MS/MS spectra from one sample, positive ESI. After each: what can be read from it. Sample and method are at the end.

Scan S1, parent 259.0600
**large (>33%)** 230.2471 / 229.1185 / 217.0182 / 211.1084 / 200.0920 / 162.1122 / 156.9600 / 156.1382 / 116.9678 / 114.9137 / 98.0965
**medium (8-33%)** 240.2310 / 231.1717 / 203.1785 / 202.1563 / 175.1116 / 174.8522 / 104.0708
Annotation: Small ions: 104.0708 C4H10NO2+, 98.0965 C6H12N+. Retention time: 80.9 min.

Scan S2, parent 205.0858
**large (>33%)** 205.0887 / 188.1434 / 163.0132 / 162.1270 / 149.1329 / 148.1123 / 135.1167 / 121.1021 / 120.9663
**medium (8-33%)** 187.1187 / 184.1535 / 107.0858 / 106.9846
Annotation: Small ions: 121.1021 C9H13+, 107.0858 C8H11+. Retention time: 81.0 min.

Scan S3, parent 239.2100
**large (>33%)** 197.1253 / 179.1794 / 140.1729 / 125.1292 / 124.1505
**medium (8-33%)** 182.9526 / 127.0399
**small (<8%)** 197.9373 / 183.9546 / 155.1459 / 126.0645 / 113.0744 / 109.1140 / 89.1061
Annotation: Composition C14H27N2O+; not identified further. This scan alone may not settle the call. Some main peaks are unassigned, so the spectrum may be mixed. Retention time: 81.0 min.

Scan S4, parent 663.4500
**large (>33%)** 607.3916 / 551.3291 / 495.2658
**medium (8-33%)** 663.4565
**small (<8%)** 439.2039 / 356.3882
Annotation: [M+H]+ of C42H63O4P, probably Tris(2,4-di-tert-butylphenyl)phosphate, CC(C)(C)c1ccc(OP(=O)(Oc2ccc(C(C)(C)C)cc2C(C)(C)C)Oc2ccc(C(C)(C)C)cc2C(C)(C)C)c(C(C)(C)C)c1. Retention time: 81.0 min.
Peak assignments: 663.4565 = C42H64O4P+ (precursor); 607.3916 = C38H56O4P+ (C4H8 lost); 551.3291 = C34H48O4P+ (C8H16 lost); 495.2658 = C30H40O4P+ (C12H24 lost); 439.2039 = C26H32O4P+
Candidates for C42H63O4P [M+H]+, with the chance of each: 0.80 Tris(2,4-di-tert-butylphenyl)phosphate, CC(C)(C)c1ccc(OP(=O)(Oc2ccc(C(C)(C)C)cc2C(C)(C)C)Oc2ccc(C(C)(C)C)cc2C(C)(C)C)c(C(C)(C)C)c1; 0.04 tris(3,5-ditert-butylphenyl) phosphate, CC(C)(C)c1cc(OP(=O)(Oc2cc(C(C)(C)C)cc(C(C)(C)C)c2)Oc2cc(C(C)(C)C)cc(C(C)(C)C)c2)cc(C(C)(C)C)c1; 0.16 none of these

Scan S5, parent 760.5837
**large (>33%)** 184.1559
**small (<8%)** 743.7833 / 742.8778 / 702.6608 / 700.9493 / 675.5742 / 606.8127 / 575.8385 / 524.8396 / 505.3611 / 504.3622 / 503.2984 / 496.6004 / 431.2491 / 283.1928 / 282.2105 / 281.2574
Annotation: Best ion formula, uncertain: C42H83NO8P+. This scan alone may not settle the call. Some main peaks are unassigned, so the spectrum may be mixed. Retention time: 81.1 min.

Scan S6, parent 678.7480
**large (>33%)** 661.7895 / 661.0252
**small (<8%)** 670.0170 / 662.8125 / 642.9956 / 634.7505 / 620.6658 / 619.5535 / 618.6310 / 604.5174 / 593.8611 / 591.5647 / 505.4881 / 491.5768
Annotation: Likely inorganic or metal-containing ion. This scan alone may not settle the call. Retention time: 81.2 min.

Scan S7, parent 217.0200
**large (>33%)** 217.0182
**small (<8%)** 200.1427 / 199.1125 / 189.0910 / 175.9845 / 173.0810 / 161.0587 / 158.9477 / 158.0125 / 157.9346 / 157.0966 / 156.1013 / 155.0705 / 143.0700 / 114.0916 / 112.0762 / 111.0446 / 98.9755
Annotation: Unknown. Retention time: 81.2 min.

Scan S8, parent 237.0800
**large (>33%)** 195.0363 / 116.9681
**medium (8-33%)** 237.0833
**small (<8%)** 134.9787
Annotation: Reads as calcium adduct ion (CaC8H21O3S+). Retention time: 81.2 min.

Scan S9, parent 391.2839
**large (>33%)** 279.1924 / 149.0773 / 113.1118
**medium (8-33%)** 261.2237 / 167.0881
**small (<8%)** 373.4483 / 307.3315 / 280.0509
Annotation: Best ion formula, uncertain: C24H39O4+. This scan alone may not settle the call. Some main peaks are unassigned, so the spectrum may be mixed. Retention time: 81.3 min.

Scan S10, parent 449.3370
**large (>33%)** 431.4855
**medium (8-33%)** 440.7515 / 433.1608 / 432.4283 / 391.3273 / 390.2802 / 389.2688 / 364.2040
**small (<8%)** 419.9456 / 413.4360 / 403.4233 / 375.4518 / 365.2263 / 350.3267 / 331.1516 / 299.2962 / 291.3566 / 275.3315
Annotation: Best ion formula, uncertain: C26H45N2O4+. This scan alone may not settle the call. Some main peaks are unassigned, so the spectrum may be mixed. Retention time: 81.3 min.

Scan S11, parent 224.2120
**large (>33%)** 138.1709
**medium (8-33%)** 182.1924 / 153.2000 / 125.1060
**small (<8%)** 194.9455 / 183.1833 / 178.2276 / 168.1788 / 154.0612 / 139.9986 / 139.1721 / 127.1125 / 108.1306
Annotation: Composition C13H26N3+; not identified further. This scan alone may not settle the call. Some main peaks are unassigned, so the spectrum may be mixed. Retention time: 81.3 min.

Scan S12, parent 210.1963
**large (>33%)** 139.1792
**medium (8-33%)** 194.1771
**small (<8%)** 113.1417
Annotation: Composition C12H24N3+; not identified further. This scan alone may not settle the call. Some main peaks are unassigned, so the spectrum may be mixed. Retention time: 81.4 min.

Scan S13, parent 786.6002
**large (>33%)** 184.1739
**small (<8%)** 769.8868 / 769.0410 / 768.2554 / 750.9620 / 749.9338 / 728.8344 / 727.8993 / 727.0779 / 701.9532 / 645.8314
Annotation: Best ion formula, uncertain: C44H85NO8P+. Some main peaks are unassigned, so the spectrum may be mixed. Retention time: 81.5 min.

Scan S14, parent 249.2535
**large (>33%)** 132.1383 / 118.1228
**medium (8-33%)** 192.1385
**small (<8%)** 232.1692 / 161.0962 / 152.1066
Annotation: Small ions: 132.1383 C7H18NO+, 118.1228 C6H16NO+. Retention time: 81.5 min.

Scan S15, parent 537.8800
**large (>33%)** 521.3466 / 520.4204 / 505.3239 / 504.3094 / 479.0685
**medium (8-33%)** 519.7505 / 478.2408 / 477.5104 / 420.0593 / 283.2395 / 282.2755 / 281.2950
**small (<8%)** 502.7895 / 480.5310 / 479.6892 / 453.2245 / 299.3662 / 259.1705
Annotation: Likely inorganic or metal-containing ion. This scan alone may not settle the call. Retention time: 81.6 min.

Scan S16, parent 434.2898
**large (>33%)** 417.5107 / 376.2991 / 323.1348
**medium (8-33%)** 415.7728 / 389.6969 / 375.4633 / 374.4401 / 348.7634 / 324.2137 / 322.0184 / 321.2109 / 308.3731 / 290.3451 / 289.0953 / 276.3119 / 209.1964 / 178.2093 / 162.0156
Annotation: Best ion formula, uncertain: C25H40NO5+. This scan alone may not settle the call. Some main peaks are unassigned, so the spectrum may be mixed. Retention time: 81.6 min.

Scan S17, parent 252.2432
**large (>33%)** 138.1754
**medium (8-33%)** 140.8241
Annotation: Composition C15H30N3+; not identified further. This scan alone may not settle the call. Some main peaks are unassigned, so the spectrum may be mixed. Retention time: 81.7 min.

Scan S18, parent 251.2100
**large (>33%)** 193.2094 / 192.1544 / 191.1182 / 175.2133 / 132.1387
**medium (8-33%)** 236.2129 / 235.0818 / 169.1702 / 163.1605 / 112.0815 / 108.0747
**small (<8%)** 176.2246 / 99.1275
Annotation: Small ions: 169.1702 C10H21N2+, 132.1387 C7H18NO+. Retention time: 81.7 min.

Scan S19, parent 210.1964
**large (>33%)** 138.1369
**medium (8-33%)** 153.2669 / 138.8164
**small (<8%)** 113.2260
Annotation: Composition C12H24N3+; not identified further. This scan alone may not settle the call. Some main peaks are unassigned, so the spectrum may be mixed. Retention time: 81.8 min.

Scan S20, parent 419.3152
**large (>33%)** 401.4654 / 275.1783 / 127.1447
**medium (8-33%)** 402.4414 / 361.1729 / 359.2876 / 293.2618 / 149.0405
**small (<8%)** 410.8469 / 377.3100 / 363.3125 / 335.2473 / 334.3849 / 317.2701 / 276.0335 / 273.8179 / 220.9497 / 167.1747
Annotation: Best ion formula, uncertain: C26H43O4+. This scan alone may not settle the call. Some main peaks are unassigned, so the spectrum may be mixed. Retention time: 81.8 min.

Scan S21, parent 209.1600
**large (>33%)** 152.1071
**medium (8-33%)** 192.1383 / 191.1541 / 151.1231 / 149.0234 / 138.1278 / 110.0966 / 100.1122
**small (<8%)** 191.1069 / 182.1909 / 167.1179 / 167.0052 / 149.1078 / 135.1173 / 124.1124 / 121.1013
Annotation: No annotation. Retention time: 81.9 min.

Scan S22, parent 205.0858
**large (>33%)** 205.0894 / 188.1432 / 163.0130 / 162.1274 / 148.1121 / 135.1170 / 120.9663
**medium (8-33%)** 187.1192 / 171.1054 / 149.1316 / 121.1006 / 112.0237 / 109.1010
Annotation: Unknown. Retention time: 82.1 min.

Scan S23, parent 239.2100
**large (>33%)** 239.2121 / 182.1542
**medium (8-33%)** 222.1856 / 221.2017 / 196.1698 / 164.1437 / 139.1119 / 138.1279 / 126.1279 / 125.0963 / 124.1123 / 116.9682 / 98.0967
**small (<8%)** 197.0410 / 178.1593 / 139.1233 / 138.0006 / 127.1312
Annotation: C14H27N2O+; most likely C14H26N2O as [M+H]+. No structure assigned. Retention time: 82.1 min.
Peak assignments: 239.2121 = C14H27N2O+ (precursor); 222.1856 = C14H24NO+ (NH3 lost); 221.2017 = C14H25N2+ (H2O lost); 196.1698 = C12H22NO+ (C2H5N lost); 182.1542 = C11H20NO+ (C3H7N lost); 178.1593 = C12H20N+ (C2H7NO lost); 164.1437 = C11H18N+ (C3H9NO lost); 139.1233 = C8H15N2+ (C6H12O lost); 139.1119 = C9H15O+ (C5H12N2 lost); 138.1279 = C9H16N+ (C5H11NO lost); 126.1279 = C8H16N+ (C6H11NO lost); 125.0963 = C8H13O+ (C6H14N2 lost); 124.1123 = C8H14N+ (C6H13NO lost); 98.0967 = C6H12N+ (C8H15NO lost)

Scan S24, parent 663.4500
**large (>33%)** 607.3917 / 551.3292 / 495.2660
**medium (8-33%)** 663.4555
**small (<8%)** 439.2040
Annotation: [M+H]+ of C42H63O4P, probably Tris(2,4-di-tert-butylphenyl)phosphate, CC(C)(C)c1ccc(OP(=O)(Oc2ccc(C(C)(C)C)cc2C(C)(C)C)Oc2ccc(C(C)(C)C)cc2C(C)(C)C)c(C(C)(C)C)c1. Retention time: 82.1 min.
Peak assignments: 663.4555 = C42H64O4P+ (precursor); 607.3917 = C38H56O4P+ (C4H8 lost); 551.3292 = C34H48O4P+ (C8H16 lost); 495.2660 = C30H40O4P+ (C12H24 lost); 439.2040 = C26H32O4P+
Candidates for C42H63O4P [M+H]+, with the chance of each: 0.80 Tris(2,4-di-tert-butylphenyl)phosphate, CC(C)(C)c1ccc(OP(=O)(Oc2ccc(C(C)(C)C)cc2C(C)(C)C)Oc2ccc(C(C)(C)C)cc2C(C)(C)C)c(C(C)(C)C)c1; 0.04 tris(3,5-ditert-butylphenyl) phosphate, CC(C)(C)c1cc(OP(=O)(Oc2cc(C(C)(C)C)cc(C(C)(C)C)c2)Oc2cc(C(C)(C)C)cc(C(C)(C)C)c2)cc(C(C)(C)C)c1; 0.16 none of these

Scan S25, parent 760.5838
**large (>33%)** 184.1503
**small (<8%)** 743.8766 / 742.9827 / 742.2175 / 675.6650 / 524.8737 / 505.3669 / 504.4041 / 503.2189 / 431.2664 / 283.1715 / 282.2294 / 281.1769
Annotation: Composition C42H83NO8P+; not identified further. This scan alone may not settle the call. Some main peaks are unassigned, so the spectrum may be mixed. Retention time: 82.1 min.

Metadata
Source: Homo sapiens
Acquired on: LTQ Orbitrap Velos
Method: lipidomics LC-MS/MS positive mode, HSS T3 column, LTQ Orbitrap Velos
Treatment: mock infection
Time: 24 h
Material: primary human airway epithelial cells
Study: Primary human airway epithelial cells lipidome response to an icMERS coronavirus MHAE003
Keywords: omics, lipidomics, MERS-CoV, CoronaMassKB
